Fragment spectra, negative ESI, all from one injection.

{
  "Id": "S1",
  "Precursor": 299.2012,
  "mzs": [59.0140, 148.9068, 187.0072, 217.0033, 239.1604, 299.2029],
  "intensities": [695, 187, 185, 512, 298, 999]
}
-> Best ion formula, uncertain: C20H27O2-. A better scan would help confirm this. The spectrum may be mixed. tR 26.3 min. Collision energy 30.

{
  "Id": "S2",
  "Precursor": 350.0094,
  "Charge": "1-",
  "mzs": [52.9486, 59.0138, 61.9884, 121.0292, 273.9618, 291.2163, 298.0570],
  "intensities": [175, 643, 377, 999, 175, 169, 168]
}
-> No formula scored well. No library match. The spectrum may be mixed. tR 26.2 min. Collision energy 30.

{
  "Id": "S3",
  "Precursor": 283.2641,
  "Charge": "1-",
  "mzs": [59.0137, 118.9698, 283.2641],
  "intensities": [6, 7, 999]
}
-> Best ion formula, uncertain: C18H35O2-. A better scan would help confirm this. tR 26.3 min. Collision energy 30.

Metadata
Organism: Caenorhabditis elegans
Acquired on: Thermo Orbitrap ID-X Tribrid
Method: negative mode lipidomics, C18
Material: whole worms (day 1 adults)
Time: day 1 adult
Genotype: osm-8(dr170) mutant
Medium: NGM plates with OP50, 51 mM NaCl
This injection: sample source: C.Elegans tissue
Data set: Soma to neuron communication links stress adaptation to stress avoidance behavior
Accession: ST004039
